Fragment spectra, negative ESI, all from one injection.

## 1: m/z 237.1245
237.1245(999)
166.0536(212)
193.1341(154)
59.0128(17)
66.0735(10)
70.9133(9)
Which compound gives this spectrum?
Ion formula probably C12H17N2O3-. A better scan would help confirm this. tR 23.9 min. Energy setting: 35.

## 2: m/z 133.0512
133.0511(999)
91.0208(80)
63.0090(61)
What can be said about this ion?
Composition C5H9O4-; not identified further. A better scan would help confirm this. tR 23.8 min. Energy setting: 35.

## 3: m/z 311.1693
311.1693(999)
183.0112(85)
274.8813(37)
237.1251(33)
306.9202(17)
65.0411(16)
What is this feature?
Ion formula probably C17H27O3S-. A better scan would help confirm this. tR 23.7 min. Energy setting: 35.

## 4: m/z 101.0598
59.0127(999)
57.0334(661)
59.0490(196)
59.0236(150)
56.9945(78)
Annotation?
Mass differences fit C2H2O to 59.0490, C3H6 to 59.0127. Formula: undetermined. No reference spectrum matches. tR 23.6 min. Energy setting: 35.

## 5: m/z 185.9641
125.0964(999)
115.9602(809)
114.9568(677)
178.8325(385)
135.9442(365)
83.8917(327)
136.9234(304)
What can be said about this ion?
Likely inorganic or metal-containing ion. tR 23.7 min. Energy setting: 35.

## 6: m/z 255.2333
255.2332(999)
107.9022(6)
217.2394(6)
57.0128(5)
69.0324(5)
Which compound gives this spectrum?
Ion formula probably C16H31O2-. tR 23.7 min. Energy setting: 35.

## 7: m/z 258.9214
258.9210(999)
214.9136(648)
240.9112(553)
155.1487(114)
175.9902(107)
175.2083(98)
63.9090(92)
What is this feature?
Likely inorganic or metal-containing ion. tR 23.9 min. Energy setting: 35.

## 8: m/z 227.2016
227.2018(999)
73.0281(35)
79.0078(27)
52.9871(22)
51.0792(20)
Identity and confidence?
Ion formula probably C14H27O2-. tR 24.0 min. Energy setting: 35.

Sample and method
Organism: Mus musculus
Acquired on: Thermo Q Exactive Orbitrap
Study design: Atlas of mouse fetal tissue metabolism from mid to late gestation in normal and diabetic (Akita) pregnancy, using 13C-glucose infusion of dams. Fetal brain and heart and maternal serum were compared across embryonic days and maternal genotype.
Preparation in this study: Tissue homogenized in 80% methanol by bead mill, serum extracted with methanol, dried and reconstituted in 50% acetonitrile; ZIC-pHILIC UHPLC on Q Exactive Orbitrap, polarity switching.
Health: diabetic pregnancy (hyperglycemic)
Genotype: Akita diabetic dam
Material: fetal heart
Time: embryonic day 10
Treatment: 13C-glucose infusion of dam for 3 hours
Data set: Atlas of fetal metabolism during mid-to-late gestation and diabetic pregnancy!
